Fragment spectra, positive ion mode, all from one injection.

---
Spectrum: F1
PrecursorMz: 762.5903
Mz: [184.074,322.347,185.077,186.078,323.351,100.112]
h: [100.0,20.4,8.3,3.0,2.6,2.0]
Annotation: A weak lead: PC 34:1, C42H82NO8P, [M+H]+. The selected precursor is its M+2 isotope peak. Estimated probability 0.58. Retention 61.1 min.

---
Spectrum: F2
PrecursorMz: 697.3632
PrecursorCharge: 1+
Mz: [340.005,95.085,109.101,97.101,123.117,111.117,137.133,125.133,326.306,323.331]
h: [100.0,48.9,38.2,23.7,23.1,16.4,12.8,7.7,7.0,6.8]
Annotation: Fragments with one fitting formula: 137.133 C10H17+, 125.133 C9H17+, 123.117 C9H15+, 111.117 C8H15+, 109.101 C8H13+, 97.101 C7H13+, 95.085 C7H11+. Retention 59.3 min.

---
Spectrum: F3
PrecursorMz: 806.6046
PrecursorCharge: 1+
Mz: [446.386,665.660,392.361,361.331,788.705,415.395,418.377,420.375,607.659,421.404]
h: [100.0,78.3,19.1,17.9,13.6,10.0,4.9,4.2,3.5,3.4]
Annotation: Composition C47H85NO7P+; not identified further. Likely class: Glycerophospholipids. This scan alone may not settle the call. Estimated probability 0.95. Retention 60.8 min.
Assigned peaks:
361.331 C21H45O4+
415.395 C29H51O+

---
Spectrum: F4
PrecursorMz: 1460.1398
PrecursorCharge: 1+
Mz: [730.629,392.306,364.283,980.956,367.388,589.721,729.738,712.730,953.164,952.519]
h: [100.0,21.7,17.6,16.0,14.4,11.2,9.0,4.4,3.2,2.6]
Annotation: Composition C82H161N2O14P2+; not identified further. Another ion of the same compound would help confirm this. Much of the strong signal is not assigned to this ion. Retention 60.3 min.

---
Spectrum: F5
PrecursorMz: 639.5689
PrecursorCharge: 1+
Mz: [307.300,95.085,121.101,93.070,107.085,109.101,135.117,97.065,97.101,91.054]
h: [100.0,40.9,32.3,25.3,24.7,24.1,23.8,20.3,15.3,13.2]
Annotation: Tentative composition C43H75O3+. Retention 60.1 min.
Assigned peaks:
91.054 C7H7+
93.070 C7H9+
95.085 C7H11+
97.065 C6H9O+
97.101 C7H13+
107.085 C8H11+
109.101 C8H13+
121.101 C9H13+
135.117 C10H15+
307.300 C21H39O+

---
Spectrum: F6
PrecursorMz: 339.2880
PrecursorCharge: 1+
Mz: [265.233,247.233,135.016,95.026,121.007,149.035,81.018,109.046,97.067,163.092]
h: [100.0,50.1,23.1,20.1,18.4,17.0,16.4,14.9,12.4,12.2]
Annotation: Composition C21H39O3+; not identified further. This scan alone may not settle the call. Much of the strong signal is not assigned to this ion. Retention 61.3 min.

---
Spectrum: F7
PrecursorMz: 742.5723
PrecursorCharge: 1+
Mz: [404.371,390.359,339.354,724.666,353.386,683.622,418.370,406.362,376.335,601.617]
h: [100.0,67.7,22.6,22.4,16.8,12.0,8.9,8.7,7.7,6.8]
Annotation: Composition C42H81NO7P+; not identified further. This scan alone may not settle the call. Retention 59.2 min.

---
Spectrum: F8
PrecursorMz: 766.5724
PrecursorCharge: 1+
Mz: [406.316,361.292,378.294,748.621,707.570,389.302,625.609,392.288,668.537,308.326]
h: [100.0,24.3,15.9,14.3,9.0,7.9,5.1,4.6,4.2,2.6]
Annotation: Tentative composition C44H81NO7P+. This scan alone may not settle the call. Retention 59.0 min.

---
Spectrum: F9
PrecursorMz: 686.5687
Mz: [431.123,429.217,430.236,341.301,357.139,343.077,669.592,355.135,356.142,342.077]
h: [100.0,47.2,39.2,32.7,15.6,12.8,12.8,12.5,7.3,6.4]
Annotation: Composition C43H76NO5+; not identified further. This scan alone may not settle the call. Much of the strong signal is not assigned to this ion. Retention 61.2 min.

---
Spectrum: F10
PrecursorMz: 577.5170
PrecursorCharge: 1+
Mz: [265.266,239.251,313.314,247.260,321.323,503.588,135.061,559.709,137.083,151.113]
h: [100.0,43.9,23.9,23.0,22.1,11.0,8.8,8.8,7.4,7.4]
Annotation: Composition C37H69O4+; not identified further. This scan alone may not settle the call. Much of the strong signal is not assigned to this ion. Retention 61.2 min.

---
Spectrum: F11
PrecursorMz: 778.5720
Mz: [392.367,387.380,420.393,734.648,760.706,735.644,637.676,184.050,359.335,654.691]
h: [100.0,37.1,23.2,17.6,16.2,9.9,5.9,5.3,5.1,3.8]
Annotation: A weak lead: PE 40:4, C45H82NO8P, [M+H-H2O]+. This scan alone may not settle the call. Estimated probability 0.66. Retention 59.6 min.

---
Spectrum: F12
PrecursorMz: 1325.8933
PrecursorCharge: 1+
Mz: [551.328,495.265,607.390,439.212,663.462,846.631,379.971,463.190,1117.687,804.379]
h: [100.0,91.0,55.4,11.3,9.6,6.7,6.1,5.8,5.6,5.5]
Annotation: Composition C84H127O8P2+; not identified further. Another ion of the same compound would help confirm this. Much of the strong signal is not assigned to this ion. Retention 58.8 min.

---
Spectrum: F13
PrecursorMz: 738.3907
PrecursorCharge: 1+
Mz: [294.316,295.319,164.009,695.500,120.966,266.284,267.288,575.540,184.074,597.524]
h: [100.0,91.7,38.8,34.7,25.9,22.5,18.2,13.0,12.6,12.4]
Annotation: Not annotated. Retention 59.4 min.

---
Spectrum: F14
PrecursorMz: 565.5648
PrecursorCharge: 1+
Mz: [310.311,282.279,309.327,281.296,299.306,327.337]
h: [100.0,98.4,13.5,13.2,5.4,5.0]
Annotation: Likely N-[2-(hexadecanoylamino)ethyl]octadecanamide, CCCCCCCCCCCCCCCCCC(=O)NCCNC(=O)CCCCCCCCCCCCCCC or a close isomer (C36H72N2O2, [M+H]+). Likely class: Fatty Acyls. Estimated probability 0.73. Retention 60.4 min.
Structure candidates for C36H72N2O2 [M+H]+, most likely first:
0.73 N-[2-(hexadecanoylamino)ethyl]octadecanamide, CCCCCCCCCCCCCCCCCC(=O)NCCNC(=O)CCCCCCCCCCCCCCC
0.27 not listed
Assigned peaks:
281.296 C18H37N2+
282.279 C18H36NO+
299.306 C18H39N2O+
309.327 C20H41N2+
310.311 C20H40NO+
327.337 C20H43N2O+

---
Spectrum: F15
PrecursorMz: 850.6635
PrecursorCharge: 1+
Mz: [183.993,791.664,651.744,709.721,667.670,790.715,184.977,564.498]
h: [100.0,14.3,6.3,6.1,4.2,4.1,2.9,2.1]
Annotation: Tentative composition C50H93NO7P+. This scan alone may not settle the call. Retention 61.0 min.

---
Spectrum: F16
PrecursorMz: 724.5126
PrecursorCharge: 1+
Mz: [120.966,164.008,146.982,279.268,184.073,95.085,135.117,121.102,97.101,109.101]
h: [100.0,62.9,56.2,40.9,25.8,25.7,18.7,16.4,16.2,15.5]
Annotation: Fragments with one fitting formula: 135.117 C10H15+, 121.102 C9H13+, 109.101 C8H13+, 97.101 C7H13+, 95.085 C7H11+. Retention 59.0 min.

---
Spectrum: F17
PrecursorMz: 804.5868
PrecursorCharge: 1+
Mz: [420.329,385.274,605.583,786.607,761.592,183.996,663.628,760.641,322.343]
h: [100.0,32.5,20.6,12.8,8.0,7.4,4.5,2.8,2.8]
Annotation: Composition C47H83NO7P+; not identified further. This scan alone may not settle the call. Retention 60.6 min.

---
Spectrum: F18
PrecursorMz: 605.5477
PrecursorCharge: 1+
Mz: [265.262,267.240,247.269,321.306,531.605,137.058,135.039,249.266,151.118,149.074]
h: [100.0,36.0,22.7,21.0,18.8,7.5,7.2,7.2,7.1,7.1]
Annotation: Composition C39H73O4+; not identified further. This scan alone may not settle the call. Much of the strong signal is not assigned to this ion. Retention 58.5 min.

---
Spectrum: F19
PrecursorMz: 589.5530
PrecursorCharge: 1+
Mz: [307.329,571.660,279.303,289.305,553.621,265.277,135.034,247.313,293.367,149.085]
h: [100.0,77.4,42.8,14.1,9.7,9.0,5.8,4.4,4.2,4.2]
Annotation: Composition C39H73O3+; not identified further. This scan alone may not settle the call. Much of the strong signal is not assigned to this ion. Retention 60.3 min.

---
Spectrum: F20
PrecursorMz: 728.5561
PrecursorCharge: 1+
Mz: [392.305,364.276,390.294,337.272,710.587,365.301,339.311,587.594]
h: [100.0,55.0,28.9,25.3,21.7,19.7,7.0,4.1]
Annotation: Tentative composition C41H79NO7P+. This scan alone may not settle the call. Estimated probability 0.78. Retention 58.7 min.

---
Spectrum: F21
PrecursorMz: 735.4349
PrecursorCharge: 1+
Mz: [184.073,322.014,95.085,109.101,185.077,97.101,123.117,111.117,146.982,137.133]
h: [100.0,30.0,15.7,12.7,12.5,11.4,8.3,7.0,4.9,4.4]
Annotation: Fragments with one fitting formula: 123.117 C9H15+, 111.117 C8H15+, 109.101 C8H13+, 97.101 C7H13+, 95.085 C7H11+. Retention 61.1 min.

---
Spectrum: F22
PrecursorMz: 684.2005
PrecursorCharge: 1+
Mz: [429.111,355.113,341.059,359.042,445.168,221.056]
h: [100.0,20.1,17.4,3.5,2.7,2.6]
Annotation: Likely siloxane background ion. This scan alone may not settle the call. Estimated probability 0.93. Retention 61.2 min.

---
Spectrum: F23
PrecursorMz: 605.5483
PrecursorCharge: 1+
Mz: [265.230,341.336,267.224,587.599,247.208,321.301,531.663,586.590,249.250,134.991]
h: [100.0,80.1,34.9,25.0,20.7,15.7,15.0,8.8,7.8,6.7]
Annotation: Tentative composition C39H73O4+. This scan alone may not settle the call. Much of the strong signal is not assigned to this ion. Retention 59.6 min.

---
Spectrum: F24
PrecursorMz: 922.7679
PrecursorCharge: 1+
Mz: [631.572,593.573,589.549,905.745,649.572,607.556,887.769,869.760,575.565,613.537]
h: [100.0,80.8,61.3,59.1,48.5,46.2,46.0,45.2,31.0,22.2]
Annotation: Composition C55H104NO9+; not identified further. Likely class: Glycerolipids. This scan alone may not settle the call. Estimated probability 0.91. Retention 61.2 min.
Assigned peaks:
905.745 C55H101O9+ (NH3 lost)

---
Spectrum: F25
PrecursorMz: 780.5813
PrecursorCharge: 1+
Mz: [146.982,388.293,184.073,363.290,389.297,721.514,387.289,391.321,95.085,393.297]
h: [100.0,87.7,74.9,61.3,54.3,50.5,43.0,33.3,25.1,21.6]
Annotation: Fragments with one fitting formula: 95.085 C7H11+. Retention 59.3 min.

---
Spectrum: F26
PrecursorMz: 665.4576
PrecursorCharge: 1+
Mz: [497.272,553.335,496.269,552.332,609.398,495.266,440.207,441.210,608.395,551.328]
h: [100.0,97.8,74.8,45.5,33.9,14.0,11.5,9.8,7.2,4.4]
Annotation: Tentative composition C42H64O4P+. The selected precursor is its M+2 isotope peak. Retention 58.7 min.

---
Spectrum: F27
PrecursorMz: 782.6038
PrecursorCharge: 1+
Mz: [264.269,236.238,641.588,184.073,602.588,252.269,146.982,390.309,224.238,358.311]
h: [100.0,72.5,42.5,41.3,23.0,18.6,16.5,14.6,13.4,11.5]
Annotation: Tentative composition C45H85NO7P+. Likely class: Glycerophospholipids. Estimated probability 0.84. Retention 60.7 min.
Assigned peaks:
184.073 C5H15NO4P+
224.238 C15H30N+
236.238 C16H30N+
252.269 C17H34N+
264.269 C18H34N+
358.311 C24H40NO+
602.588 C40H76NO2+
641.588 C43H77O3+

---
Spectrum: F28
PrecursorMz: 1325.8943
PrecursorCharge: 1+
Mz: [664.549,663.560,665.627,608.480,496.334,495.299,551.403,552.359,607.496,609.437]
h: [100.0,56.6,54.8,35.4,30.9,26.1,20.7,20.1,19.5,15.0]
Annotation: Tentative composition C84H127O8P2+. Another ion of the same compound would help confirm this. Much of the strong signal is not assigned to this ion. Retention 58.8 min.

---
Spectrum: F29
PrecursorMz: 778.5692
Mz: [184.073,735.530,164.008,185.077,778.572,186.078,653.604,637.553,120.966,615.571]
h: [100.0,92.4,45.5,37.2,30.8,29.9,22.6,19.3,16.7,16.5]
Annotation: Tentative composition C43H82NNaO7P+. Likely class: Glycerophospholipids. Estimated probability 0.70. Retention 61.0 min.
Assigned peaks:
164.008 C2H8NNaO4P+
735.530 C41H77NaO7P+ (C2H5N lost)
778.572 C43H82NNaO7P+ precursor

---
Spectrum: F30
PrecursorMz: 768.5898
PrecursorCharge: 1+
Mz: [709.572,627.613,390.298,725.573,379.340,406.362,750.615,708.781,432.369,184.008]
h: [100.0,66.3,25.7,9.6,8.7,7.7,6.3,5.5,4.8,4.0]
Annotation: Tentative composition C44H83NO7P+. This scan alone may not settle the call. Retention 59.9 min.

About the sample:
Source: Homo sapiens
Instrument: LTQ Orbitrap Velos
Preparation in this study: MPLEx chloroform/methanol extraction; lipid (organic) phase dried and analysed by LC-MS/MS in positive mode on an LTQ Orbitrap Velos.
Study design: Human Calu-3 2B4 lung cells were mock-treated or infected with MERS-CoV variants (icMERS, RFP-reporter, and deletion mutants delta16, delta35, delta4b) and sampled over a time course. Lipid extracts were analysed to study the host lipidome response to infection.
Treatment: MERS-CoV delta16 mutant infection
Time: 0 hours
Material: Calu-3 2B4 cells
Method: lipidomics, positive mode
Dataset: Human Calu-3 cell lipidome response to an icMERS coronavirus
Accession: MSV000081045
